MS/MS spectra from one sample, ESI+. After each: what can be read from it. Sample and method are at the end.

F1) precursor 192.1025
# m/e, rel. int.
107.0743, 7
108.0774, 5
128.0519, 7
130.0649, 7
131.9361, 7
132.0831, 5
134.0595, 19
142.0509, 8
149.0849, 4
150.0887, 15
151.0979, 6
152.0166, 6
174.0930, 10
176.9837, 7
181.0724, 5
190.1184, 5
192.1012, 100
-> Ion formula C11H14NO2+; adduct and structure open. Retention 2.9 min.

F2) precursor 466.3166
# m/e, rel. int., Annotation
107.0881, 7, 
148.1210, 9, 
158.0830, 18, C7H12NO3+ from *C(C)CCC(=O)NCC(=O)O
159.1154, 7, C12H15+
183.1511, 9, 
185.0968, 8, C13H13O+
185.1358, 9, 
195.1135, 14, 
199.1494, 9, C15H19+
209.1328, 21, C16H17+
210.1402, 14, 
213.1658, 9, C16H21+
219.2610, 7, 
225.1600, 8, 
227.1780, 8, C17H23+
241.1949, 8, C18H25+
309.2611, 7, C23H33+
319.2440, 14, C24H31+
320.2448, 8, C16H34NO5+
336.7857, 7, 
337.2541, 28, C24H33O+
338.2528, 14, C16H36NO6+
412.2832, 100, C26H38NO3+ (3 H2O lost)
413.2888, 28, 
430.2950, 57, C26H40NO4+ (2 H2O lost)
431.2915, 22, 
448.3065, 13, C26H42NO5+ (H2O lost)
466.3186, 13, C26H44NO6+ precursor
-> Likely glycocholic acid, CC(CCC(=O)NCC(=O)O)C1CCC2C3C(O)CC4CC(O)CCC4(C)C3CC(O)C12C (C26H43NO6, [M+H]+). Retention 3.7 min.
Chance of each structure for C26H43NO6 [M+H]+: glycocholic acid, CC(CCC(=O)NCC(=O)O)C1CCC2C3C(O)CC4CC(O)CCC4(C)C3CC(O)C12C: 0.86; something else: 0.14

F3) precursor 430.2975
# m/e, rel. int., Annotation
91.0490, 6, 
131.0847, 7, C10H11+
133.0989, 8, 
145.1028, 9, C11H13+
146.1058, 6, 
157.1039, 14, 
159.1132, 10, 
169.1143, 6, 
177.1291, 8, C12H17O+
185.1276, 9, 
199.1493, 14, C15H19+
209.1297, 10, 
213.1625, 8, C16H21+
227.1414, 8, C16H19O+
229.1599, 7, C16H21O+
239.1775, 6, C18H23+
241.1968, 8, C18H25+
255.1953, 7, C15H27O3+
295.2431, 10, C22H31+
319.2454, 12, C24H31+
320.2481, 6, 
337.2537, 31, C24H33O+ (C2H7NO3 lost)
338.2561, 7, 
339.2621, 7, 
412.2827, 100, C26H38NO3+ (H2O lost)
413.2854, 53, 
422.3939, 7, 
430.2927, 46, C26H40NO4+ precursor
-> Tentatively glycocholic acid, CC(CCC(=O)NCC(=O)O)C1CCC2C3C(O)CC4CC(O)CCC4(C)C3CC(O)C12C (C26H43NO6, [M+H-2H2O]+). Likely class: Steroids and steroid derivatives. Retention 4.2 min.
Chance of each structure for C26H43NO6 [M+H-2H2O]+: glycocholic acid, CC(CCC(=O)NCC(=O)O)C1CCC2C3C(O)CC4CC(O)CCC4(C)C3CC(O)C12C: 0.61; CC(CCC(=O)NCC(=O)O)C1CCC2C3(O)CCC4CC(O)CCC4(C)C3CC(O)C12C: 0.03; something else: 0.36

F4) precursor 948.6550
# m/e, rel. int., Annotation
337.2518, 9, 
338.2549, 3, 
412.2841, 45, 
413.2858, 11, 
430.2953, 21, 
431.2992, 9, 
448.3048, 10, 
449.3052, 3, 
466.3153, 17, 
467.3186, 6, 
468.3192, 2, 
483.3424, 8, 
484.3479, 2, 
488.2979, 100, 
489.3006, 14, 
504.2655, 14, 
505.2693, 5, 
718.9603, 2, 
931.6238, 17, C52H87N2O12+ (NH3 lost)
932.6263, 11, C51H86N3O12+ (CH4 lost)
933.6309, 5, 
948.6480, 5, C52H90N3O12+ precursor
-> [2M+NH4]+ of C26H43NO6; a weak lead is glycocholic acid, CC(CCC(=O)NCC(=O)O)C1CCC2C3C(O)CC4CC(O)CCC4(C)C3CC(O)C12C or something close to it. This ion alone may not settle the call. Retention 4.2 min.

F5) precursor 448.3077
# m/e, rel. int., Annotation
105.0737, 8, 
107.0871, 8, C8H11+
147.1148, 10, 
158.0842, 15, 
159.1180, 10, C12H15+
160.1228, 12, 
171.1153, 18, C13H15+
177.1292, 7, C12H17O+
183.1171, 16, C14H15+
187.1125, 11, C13H15O+
199.1471, 10, C15H19+
209.1320, 9, C16H17+
211.1465, 11, C16H19+
221.1319, 7, C17H17+
227.1422, 15, C16H19O+
232.1099, 7, 
263.1339, 7, 
264.1382, 7, 
304.1955, 8, 
319.2399, 14, C24H31+
337.2541, 34, C24H33O+
338.2574, 8, 
412.2838, 100, C26H38NO3+ (2 H2O lost)
413.2872, 21, 
414.2851, 10, 
430.2984, 46, C26H40NO4+ (H2O lost)
431.2960, 28, 
448.3128, 16, 
-> Tentatively glycocholic acid, CC(CCC(=O)NCC(=O)O)C1CCC2C3C(O)CC4CC(O)CCC4(C)C3CC(O)C12C (C26H43NO6, [M+H-H2O]+). Retention 4.2 min.
Chance of each structure: glycocholic acid, CC(CCC(=O)NCC(=O)O)C1CCC2C3C(O)CC4CC(O)CCC4(C)C3CC(O)C12C as [M+H-H2O]+: 0.60; 7-oxo-glycolithocholate, CC(CCC(=O)NCC(=O)O)C1CCC2C3C(=O)CC4CC(O)CCC4(C)C3CCC12C as [M+H]+: 0.07; something else: 0.33

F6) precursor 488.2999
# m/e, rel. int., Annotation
157.0966, 2, 
159.0854, 2, 
170.0936, 1, C10H13NNa+
185.1292, 2, 
199.1485, 2, C15H19+
227.1404, 2, C14H20NaO+
261.1086, 2, C13H18NaO4+
279.7845, 2, 
319.2381, 2, 
320.2437, 2, C16H34NO5+
337.2509, 4, 
373.1420, 2, 
412.2866, 6, 
413.2720, 9, C26H37O4+ (H6NNaO2 lost)
414.2755, 2, 
430.2874, 3, 
448.3080, 2, 
451.7741, 2, 
452.2576, 3, 
460.2595, 2, 
466.3138, 4, 
470.2840, 6, C26H41NNaO5+ (H2O lost)
471.2886, 2, 
474.2480, 2, 
476.7841, 2, 
481.8491, 2, 
486.2507, 2, 
488.2975, 100, C26H43NNaO6+ precursor
-> [M+Na]+ of C26H43NO6; a weak lead is glycocholic acid, CC(CCC(=O)NCC(=O)O)C1CCC2C3C(O)CC4CC(O)CCC4(C)C3CC(O)C12C or something close to it. Likely class: Steroids and steroid derivatives. Retention 4.2 min.

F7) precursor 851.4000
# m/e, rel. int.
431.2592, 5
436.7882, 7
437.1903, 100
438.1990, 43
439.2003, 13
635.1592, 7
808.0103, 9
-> Best ion formula, uncertain: C48H60NaO12+. This scan alone may not settle the call. Retention 5.1 min.
Chance of each structure for C24H30O6 [2M+Na]+: Eplerenone, COC(=O)C1CC2=CC(=O)CCC2(C)C23OC2CC2(C)C(CCC24CCC(=O)O4)C13: 0.30; something else: 0.70

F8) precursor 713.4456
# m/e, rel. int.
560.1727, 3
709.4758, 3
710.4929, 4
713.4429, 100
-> Best ion formula, uncertain: C36H66NaO12+. This ion alone may not settle the call. Retention 6.7 min.

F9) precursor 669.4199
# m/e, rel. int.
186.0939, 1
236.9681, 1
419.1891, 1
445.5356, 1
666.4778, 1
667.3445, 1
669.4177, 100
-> Ion formula C34H62NaO11+; adduct and structure open. This ion alone may not settle the call. Retention 6.8 min.

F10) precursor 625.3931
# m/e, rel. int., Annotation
133.0885, 1, 
187.0863, 1, 
199.0906, 1, 
200.1019, 1, 
215.0838, 1, 
287.1436, 1, 
307.0413, 1, 
331.1742, 1, 
347.1706, 1, 
429.6854, 1, 
513.2993, 1, C25H46NaO9+
541.3659, 1, C28H54NaO8+ (C4H4O2 lost)
569.9258, 1, 
621.4459, 1, 
622.4454, 2, 
623.4537, 1, 
625.3931, 100, C32H58NaO10+ precursor
-> Ion formula C32H58NaO10+; adduct and structure open. This ion alone may not settle the call. Retention 6.8 min.

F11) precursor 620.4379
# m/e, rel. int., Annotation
133.0829, 4, 
147.0913, 5, 
148.0824, 6, 
149.0923, 5, 
167.1022, 9, 
175.0962, 5, C8H15O4+
177.1149, 6, 
178.1222, 6, C11H16NO+
221.1382, 6, C10H21O5+
233.1863, 12, 
265.1624, 8, C12H25O6+
277.2126, 14, 
363.1829, 6, 
452.1680, 6, 
491.2861, 4, C24H43O10+
603.4084, 24, C32H59O10+ (NH3 lost)
604.4064, 5, C31H58NO10+ (CH4 lost)
605.4176, 10, 
620.4379, 100, C32H62NO10+ precursor
-> Ion formula C32H62NO10+; adduct and structure open. Likely class: Benzene and substituted derivatives. This scan alone may not settle the call. Retention 6.8 min.

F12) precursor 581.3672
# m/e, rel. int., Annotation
186.0863, 2, 
207.0641, 2, 
214.1183, 2, 
227.1287, 2, C12H19O4+
230.1101, 3, 
335.1292, 2, C12H24NaO9+
433.0518, 2, 
503.9833, 2, 
561.3665, 1, 
579.4278, 2, 
581.3653, 100, C30H54NaO9+ precursor
-> Best ion formula, uncertain: C30H54NaO9+. This scan alone may not settle the call. Retention 6.8 min.
Chance of each structure for C30H54O9 [M+Na]+: Anapoe-X-114, CC(C)(C)CC(C)(C)c1ccc(OCCOCCOCCOCCOCCOCCOCCOCCO)cc1: 0.24; CCCCCCCCc1ccc(OCCOCCOCCOCCOCCOCCOCCOCCO)cc1: 0.08; something else: 0.68

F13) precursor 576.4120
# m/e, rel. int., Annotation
121.0680, 5, 
131.0854, 8, C10H11+
133.0872, 7, C6H13O3+
144.0930, 5, 
149.0952, 10, C10H13O+
165.0943, 16, 
177.1126, 5, C8H17O4+
221.1332, 8, C17H17+
233.1891, 23, C16H25O+
265.1662, 13, C12H25O6+
277.2140, 23, C18H29O2+
278.2165, 8, 
331.1959, 8, 
371.1643, 6, 
447.2603, 15, C22H39O9+
515.3568, 8, C28H51O8+ (C2H7NO lost)
559.1304, 8, 
559.3831, 83, C30H55O9+ (NH3 lost)
560.3876, 10, 
561.3760, 7, 
573.7039, 7, 
576.4112, 100, C30H58NO9+ precursor
-> Tentatively Anapoe-X-114, CC(C)(C)CC(C)(C)c1ccc(OCCOCCOCCOCCOCCOCCOCCOCCO)cc1 (C30H54O9, [M+NH4]+). Retention 6.9 min.
Chance of each structure for C30H54O9 [M+NH4]+: Anapoe-X-114, CC(C)(C)CC(C)(C)c1ccc(OCCOCCOCCOCCOCCOCCOCCOCCO)cc1: 0.61; something else: 0.39

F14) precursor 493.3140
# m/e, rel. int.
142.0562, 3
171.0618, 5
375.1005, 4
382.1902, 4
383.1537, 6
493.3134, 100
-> Ion formula C26H46NaO7+; adduct and structure open. This ion alone may not settle the call. Retention 6.9 min.

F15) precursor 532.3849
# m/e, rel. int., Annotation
117.0692, 6, C9H9+
118.0798, 7, 
121.0660, 15, C8H9O+
133.0837, 13, 
147.0787, 21, C10H11O+
149.0972, 9, C10H13O+
150.0968, 6, 
165.0903, 12, C10H13O2+
177.1168, 7, 
186.0946, 6, 
233.1864, 13, 
234.1920, 6, 
251.1311, 7, 
277.2210, 5, 
303.1375, 6, 
321.2393, 10, 
322.2734, 7, C20H36NO2+
365.1699, 6, 
389.3037, 20, C25H41O3+
390.3036, 9, 
403.2315, 22, C20H35O8+
404.2317, 7, C19H34NO8+
419.1651, 5, 
464.7466, 8, 
515.3556, 72, C28H51O8+ (NH3 lost)
516.3613, 25, 
517.3635, 17, 
532.3854, 100, C28H54NO8+ precursor
-> Ion formula C28H54NO8+; adduct and structure open. This scan alone may not settle the call. Retention 6.9 min.

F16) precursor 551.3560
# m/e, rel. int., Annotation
112.0194, 3, 
156.0736, 3, 
199.0954, 3, C10H15O4+
215.0876, 5, C17H11+
227.2069, 7, 
235.1013, 4, 
243.1253, 3, C12H19O5+
271.1533, 4, C14H23O5+
287.1455, 3, C21H19O+
309.1683, 4, C17H25O5+
339.1591, 3, 
425.2140, 4, C22H33O8+
453.9543, 4, 
465.2441, 3, C25H37O8+ (C6H14 lost)
466.2483, 3, 
479.2644, 3, C26H39O8+ (C5H12 lost)
536.9779, 3, 
551.3535, 100, C31H51O8+ precursor
-> Best ion formula, uncertain: C31H51O8+. This scan alone may not settle the call. Retention 7.5 min.

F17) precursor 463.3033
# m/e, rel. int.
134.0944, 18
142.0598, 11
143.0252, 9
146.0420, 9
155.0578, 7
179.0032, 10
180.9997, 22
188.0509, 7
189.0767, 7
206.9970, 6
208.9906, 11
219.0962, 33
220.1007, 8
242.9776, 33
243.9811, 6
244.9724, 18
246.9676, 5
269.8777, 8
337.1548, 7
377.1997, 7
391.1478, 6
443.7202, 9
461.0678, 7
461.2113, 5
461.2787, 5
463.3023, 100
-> Best ion formula, uncertain: C27H43O6+. This scan alone may not settle the call. Much of the strong signal is not assigned to this ion. Retention 7.5 min.

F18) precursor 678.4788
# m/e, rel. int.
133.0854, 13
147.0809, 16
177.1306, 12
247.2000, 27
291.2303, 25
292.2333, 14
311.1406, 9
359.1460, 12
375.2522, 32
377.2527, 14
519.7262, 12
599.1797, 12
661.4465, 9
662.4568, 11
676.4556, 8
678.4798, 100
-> C35H68NO11+; most likely C35H64O11 as [M+NH4]+. No structure assigned. Retention 7.7 min.

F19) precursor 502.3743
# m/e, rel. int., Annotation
119.0846, 6, C9H11+
121.0644, 13, C8H9O+
122.0678, 6, 
131.0764, 9, 
133.0846, 11, 
133.9358, 9, 
135.0959, 7, 
147.0836, 15, 
155.0663, 8, 
163.1122, 7, C11H15O+
165.0868, 13, 
177.1102, 12, 
209.1118, 6, 
221.1447, 7, 
291.2347, 10, 
331.2286, 13, 
335.2550, 8, 
359.2063, 53, C18H31O7+
360.2112, 33, 
397.2879, 5, 
421.2088, 5, 
485.3459, 100, C27H49O7+ (NH3 lost)
486.3498, 30, 
487.3545, 11, 
500.3960, 6, 
502.3751, 46, C27H52NO7+ precursor
-> C27H52NO7+; most likely C27H48O7 as [M+NH4]+. No structure assigned. This scan alone may not settle the call. Retention 7.8 min.
Chance of each structure for C27H48O7 [M+NH4]+: CCCCCCC(C)(C)c1ccc(OCCOCCOCCOCCOCCOCCO)cc1: 0.36; something else: 0.64

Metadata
Sample origin: Cyanobacteria
MS platform: maXis
Preparation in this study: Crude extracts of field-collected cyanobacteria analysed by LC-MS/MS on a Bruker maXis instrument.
Sample metadata: method: maXis LC-MS/MS; material: field-collected marine cyanobacteria crude extract
Study: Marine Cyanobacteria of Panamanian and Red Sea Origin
